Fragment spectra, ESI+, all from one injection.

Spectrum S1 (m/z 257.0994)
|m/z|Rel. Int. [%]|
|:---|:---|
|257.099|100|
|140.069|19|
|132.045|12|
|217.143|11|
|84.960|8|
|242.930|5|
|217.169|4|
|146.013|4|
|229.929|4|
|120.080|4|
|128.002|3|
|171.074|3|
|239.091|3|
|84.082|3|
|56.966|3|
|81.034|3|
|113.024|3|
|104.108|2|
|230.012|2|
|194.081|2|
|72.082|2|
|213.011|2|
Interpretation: Fragments with one fitting formula: 81.034 C5H5O+. The spectrum may be mixed. Retention 5.0 min. Collision energy 40.

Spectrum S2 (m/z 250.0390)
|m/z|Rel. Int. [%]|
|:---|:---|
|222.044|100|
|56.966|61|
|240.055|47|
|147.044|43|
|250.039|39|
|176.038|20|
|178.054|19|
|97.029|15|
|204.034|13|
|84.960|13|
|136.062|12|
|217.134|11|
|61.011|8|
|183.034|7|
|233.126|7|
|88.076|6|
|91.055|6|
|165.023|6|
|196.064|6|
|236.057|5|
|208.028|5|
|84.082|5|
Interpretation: Likely calcium adduct ion: CaC10H12NO4+. (p = 0.60). Retention 5.0 min. Collision energy 40.

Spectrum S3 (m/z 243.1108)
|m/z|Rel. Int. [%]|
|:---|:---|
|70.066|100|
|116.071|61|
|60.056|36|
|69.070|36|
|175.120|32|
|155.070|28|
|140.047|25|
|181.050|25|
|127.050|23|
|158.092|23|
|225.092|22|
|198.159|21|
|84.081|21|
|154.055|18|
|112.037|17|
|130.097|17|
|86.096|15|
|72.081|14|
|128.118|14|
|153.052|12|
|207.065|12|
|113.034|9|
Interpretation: Fragments with one fitting formula: 116.071 C5H10NO2+, 86.096 C5H12N+, 84.081 C5H10N+, 72.081 C4H10N+, 70.066 C4H8N+, 69.070 C5H9+. Commonly read as 84.081 (lysine or pipecolate immonium), 70.066 (proline immonium), though other structures fit. The spectrum may be mixed. Retention 5.0 min. Collision energy 40.

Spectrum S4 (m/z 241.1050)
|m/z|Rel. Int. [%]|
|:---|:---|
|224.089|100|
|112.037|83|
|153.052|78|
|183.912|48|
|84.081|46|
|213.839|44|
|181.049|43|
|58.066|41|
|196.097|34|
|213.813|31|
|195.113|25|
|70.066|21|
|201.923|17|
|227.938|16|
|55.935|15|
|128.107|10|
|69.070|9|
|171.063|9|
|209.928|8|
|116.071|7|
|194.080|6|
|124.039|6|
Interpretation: Fragments with one fitting formula: 116.071 C5H10NO2+, 84.081 C5H10N+, 70.066 C4H8N+, 69.070 C5H9+, 58.066 C3H8N+. Commonly read as 84.081 (lysine or pipecolate immonium), 70.066 (proline immonium), though other structures fit. The spectrum may be mixed. Retention 5.0 min. Collision energy 40.

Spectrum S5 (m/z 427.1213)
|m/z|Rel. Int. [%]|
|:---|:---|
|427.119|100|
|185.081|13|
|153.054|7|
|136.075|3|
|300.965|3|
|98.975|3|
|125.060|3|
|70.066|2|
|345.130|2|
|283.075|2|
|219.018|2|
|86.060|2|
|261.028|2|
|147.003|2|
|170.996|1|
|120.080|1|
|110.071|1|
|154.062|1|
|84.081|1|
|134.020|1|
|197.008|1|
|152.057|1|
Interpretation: Fragments with one fitting formula: 154.062 C6H8N3O2+, 110.071 C5H8N3+, 86.060 C4H8NO+, 84.081 C5H10N+, 70.066 C4H8N+. Commonly read as 70.066 (proline immonium), though other structures fit. Retention 5.0 min. Collision energy 40.

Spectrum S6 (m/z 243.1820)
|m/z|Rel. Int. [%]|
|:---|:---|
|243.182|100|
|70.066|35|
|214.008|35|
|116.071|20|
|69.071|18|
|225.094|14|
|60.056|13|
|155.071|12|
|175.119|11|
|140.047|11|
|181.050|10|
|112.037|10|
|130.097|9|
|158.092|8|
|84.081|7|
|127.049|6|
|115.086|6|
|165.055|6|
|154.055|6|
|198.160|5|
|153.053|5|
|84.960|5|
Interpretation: Mass differences fit C5H8 to 175.119. Fragments with one fitting formula: 116.071 C5H10NO2+, 84.081 C5H10N+, 70.066 C4H8N+, 69.071 C5H9+. Commonly read as 84.081 (lysine or pipecolate immonium), 70.066 (proline immonium), though other structures fit. The spectrum may be mixed. Retention 5.0 min. Collision energy 40.

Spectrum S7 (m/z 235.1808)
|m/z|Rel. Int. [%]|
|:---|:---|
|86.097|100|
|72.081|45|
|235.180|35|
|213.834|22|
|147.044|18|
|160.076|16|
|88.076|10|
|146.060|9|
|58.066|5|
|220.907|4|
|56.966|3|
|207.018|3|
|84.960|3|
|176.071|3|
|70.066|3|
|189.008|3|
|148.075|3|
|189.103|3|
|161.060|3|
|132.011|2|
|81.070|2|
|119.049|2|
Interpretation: Peaks explained: 88.076 C4H10NO+, 86.097 C5H12N+, 72.081 C4H10N+. Likely formula C14H22N2O ([M+H]+, ion C14H23N2O+). (p = 0.86) The spectrum may be mixed. Retention 5.0 min. Collision energy 40.

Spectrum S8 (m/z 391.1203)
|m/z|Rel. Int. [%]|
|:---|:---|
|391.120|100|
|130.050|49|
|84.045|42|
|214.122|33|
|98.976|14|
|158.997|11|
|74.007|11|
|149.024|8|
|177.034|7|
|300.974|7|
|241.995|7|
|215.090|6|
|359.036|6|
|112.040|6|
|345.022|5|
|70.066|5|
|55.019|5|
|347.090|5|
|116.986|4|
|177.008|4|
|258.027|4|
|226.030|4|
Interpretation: Formula candidates: C12H29N2O6P2S+ (score 0.19, explains 74%). Fragments with one fitting formula: 130.050 C5H8NO3+, 112.040 C5H6NO2+, 84.045 C4H6NO+, 70.066 C4H8N+. Commonly read as 84.045 (glutamate or glutamine fragment), though other structures fit. The spectrum may be mixed. Retention 5.0 min. Collision energy 40.

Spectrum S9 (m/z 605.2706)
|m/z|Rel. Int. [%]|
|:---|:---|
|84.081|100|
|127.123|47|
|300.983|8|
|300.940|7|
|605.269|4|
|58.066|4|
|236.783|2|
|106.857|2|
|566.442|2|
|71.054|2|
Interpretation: Formula candidates: C30H41N2O11+ (score 0.19, explains 71%). Fragments with one fitting formula: 127.123 C7H15N2+, 84.081 C5H10N+. Commonly read as 84.081 (lysine or pipecolate immonium), though other structures fit. Retention 5.0 min. Collision energy 40.

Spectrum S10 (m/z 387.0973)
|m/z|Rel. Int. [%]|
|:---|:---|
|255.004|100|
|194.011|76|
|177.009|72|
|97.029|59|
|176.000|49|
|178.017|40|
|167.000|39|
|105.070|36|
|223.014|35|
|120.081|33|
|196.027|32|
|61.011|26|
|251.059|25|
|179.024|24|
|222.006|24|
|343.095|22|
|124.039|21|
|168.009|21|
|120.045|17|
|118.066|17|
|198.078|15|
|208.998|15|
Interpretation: Formula candidates: C14H19N4O7S+ (score 0.38, explains 96%). Fragments with one fitting formula: 124.039 C6H6NO2+, 120.081 C8H10N+, 118.066 C8H8N+, 105.070 C8H9+, 97.029 C5H5O2+. Commonly read as 120.081 (phenylalanine immonium), though other structures fit. The spectrum may be mixed. Retention 5.0 min. Collision energy 40.

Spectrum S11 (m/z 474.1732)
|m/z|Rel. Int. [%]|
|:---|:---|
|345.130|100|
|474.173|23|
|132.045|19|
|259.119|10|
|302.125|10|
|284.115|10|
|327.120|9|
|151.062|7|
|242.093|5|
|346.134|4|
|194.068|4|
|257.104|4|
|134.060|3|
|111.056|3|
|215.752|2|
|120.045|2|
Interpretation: Main product ions: 345.130 C15H17N6O4+, 132.045 C8H6NO+. [M+H]+ of C20H23N7O7, probably Folinic acid, Nc1nc(=O)c2c([nH]1)NCC(CNc1ccc(C(=O)NC(CCC(=O)O)C(=O)O)cc1)N2C=O. (p = 0.71). Retention 5.0 min. Collision energy 40.
Chance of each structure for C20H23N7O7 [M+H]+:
- Folinic acid, Nc1nc(=O)c2c([nH]1)NCC(CNc1ccc(C(=O)NC(CCC(=O)O)C(=O)O)cc1)N2C=O: 0.71
- not listed: 0.29

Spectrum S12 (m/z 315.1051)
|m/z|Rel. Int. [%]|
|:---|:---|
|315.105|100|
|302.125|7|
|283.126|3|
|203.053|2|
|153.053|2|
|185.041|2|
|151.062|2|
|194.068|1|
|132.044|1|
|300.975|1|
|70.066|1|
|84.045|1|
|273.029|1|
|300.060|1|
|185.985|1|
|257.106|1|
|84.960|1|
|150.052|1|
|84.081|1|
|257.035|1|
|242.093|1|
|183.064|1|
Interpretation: Mass differences fit C6H10O5 to 153.053. Fragments with one fitting formula: 84.081 C5H10N+, 84.045 C4H6NO+, 70.066 C4H8N+. Commonly read as 70.066 (proline immonium), though other structures fit. Retention 5.0 min. Collision energy 40.

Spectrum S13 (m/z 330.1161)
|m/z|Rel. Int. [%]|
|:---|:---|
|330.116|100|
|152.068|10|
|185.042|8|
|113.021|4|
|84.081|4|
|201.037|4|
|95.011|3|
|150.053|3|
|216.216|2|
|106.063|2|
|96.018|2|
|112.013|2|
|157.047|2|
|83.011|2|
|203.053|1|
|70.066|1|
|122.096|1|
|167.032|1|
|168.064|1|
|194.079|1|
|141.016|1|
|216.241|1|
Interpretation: Likely formula C12H21NO8 ([M+Na]+, ion C12H21NNaO8+). A better scan would help confirm this. (p = 0.82). Retention 5.0 min. Collision energy 40.

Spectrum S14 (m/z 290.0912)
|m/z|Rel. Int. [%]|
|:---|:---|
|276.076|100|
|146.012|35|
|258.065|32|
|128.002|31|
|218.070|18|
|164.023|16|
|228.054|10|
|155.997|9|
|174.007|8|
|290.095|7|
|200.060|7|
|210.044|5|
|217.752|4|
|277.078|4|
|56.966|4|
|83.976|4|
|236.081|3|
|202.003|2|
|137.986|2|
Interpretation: Likely metal adduct ion. (p = 0.86). Retention 5.0 min. Collision energy 40.

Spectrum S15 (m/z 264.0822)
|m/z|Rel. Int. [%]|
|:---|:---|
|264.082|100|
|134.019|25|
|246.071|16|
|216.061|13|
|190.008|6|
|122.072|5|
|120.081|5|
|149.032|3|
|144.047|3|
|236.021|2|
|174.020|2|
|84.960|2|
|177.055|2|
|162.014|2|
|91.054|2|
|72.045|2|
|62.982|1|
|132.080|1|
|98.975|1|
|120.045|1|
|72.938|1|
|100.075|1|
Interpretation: Mass differences fit H2O to 246.071. Fragments with one fitting formula: 122.072 C6H8N3+, 72.045 C3H6NO+. Retention 5.0 min. Collision energy 40.

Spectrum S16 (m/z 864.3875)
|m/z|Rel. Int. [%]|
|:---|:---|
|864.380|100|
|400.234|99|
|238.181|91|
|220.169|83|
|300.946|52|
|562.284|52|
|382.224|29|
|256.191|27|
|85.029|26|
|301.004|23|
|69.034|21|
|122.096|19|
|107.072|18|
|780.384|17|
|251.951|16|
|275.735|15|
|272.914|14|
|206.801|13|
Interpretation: Fragments with one fitting formula: 122.096 C8H12N+, 85.029 C4H5O2+, 69.034 C4H5O+. Retention 5.0 min. Collision energy 40.

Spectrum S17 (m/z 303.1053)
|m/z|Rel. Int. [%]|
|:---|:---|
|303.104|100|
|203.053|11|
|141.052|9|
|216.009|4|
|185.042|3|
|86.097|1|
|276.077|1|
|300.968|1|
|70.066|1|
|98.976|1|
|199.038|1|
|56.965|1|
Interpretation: Mass differences fit C6H10O5 to 141.052. Fragments with one fitting formula: 86.097 C5H12N+, 70.066 C4H8N+. Retention 5.0 min. Collision energy 40.

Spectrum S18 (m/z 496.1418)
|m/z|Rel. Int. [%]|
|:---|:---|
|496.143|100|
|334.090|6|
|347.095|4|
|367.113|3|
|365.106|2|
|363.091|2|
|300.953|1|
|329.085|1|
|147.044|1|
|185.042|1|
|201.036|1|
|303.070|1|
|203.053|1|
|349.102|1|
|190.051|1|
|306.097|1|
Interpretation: Main product ions: 365.106 C12H22NaO11+, 363.091 C12H20NaO11+, 347.095 C12H20NaO10+, 334.090 C14H17NNaO7+. Likely formula C20H27NO12 ([M+Na]+, ion C20H27NNaO12+). (p = 0.83). Retention 5.0 min. Collision energy 40.

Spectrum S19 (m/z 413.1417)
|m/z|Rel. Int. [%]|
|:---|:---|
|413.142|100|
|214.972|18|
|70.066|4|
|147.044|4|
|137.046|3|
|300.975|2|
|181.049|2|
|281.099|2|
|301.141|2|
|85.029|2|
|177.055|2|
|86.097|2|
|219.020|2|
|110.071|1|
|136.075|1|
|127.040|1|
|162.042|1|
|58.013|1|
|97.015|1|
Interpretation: Tentative composition C15H21N6O8+. A better scan would help confirm this. (p = 0.75). Retention 5.1 min. Collision energy 40.

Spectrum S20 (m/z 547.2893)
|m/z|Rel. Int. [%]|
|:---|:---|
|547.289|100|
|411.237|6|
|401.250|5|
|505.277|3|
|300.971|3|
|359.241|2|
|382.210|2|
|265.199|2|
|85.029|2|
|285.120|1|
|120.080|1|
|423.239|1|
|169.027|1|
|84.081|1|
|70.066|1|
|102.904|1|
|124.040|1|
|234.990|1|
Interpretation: [M+Na]+ of C29H40N4O5; a weak lead is COc1cc(C=CC(=O)N(CCCNCCCCNCCCN)C(=O)C=Cc2ccc(O)cc2)ccc1O or something close to it. This ion alone may not settle the call. (p = 0.51). Retention 5.1 min. Collision energy 40.

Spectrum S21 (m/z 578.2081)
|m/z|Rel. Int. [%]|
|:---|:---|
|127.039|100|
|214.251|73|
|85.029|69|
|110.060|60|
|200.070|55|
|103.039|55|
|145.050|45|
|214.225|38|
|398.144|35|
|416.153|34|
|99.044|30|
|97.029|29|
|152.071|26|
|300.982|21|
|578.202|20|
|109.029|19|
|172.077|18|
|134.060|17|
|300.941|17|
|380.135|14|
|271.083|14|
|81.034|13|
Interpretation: Likely formula C24H35NO15 ([M+H]+, ion C24H36NO15+). (p = 0.89). Retention 5.1 min. Collision energy 40.

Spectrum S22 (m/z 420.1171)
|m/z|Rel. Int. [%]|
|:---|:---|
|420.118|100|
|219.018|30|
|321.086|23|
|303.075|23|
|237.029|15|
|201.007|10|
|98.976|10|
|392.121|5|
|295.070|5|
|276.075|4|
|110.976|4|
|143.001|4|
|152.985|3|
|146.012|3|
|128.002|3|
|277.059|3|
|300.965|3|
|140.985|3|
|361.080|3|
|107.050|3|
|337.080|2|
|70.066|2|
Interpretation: Fragments with one fitting formula: 107.050 C7H7O+, 70.066 C4H8N+. Retention 5.1 min. Collision energy 40.

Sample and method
Organism: Triticum aestivum
Instrument: Thermo Q Exactive HF-X Orbitrap
Strain: Zhengmai 7698
Extract: 80% methanol
Method: positive polarity, C18
Material: grain
Run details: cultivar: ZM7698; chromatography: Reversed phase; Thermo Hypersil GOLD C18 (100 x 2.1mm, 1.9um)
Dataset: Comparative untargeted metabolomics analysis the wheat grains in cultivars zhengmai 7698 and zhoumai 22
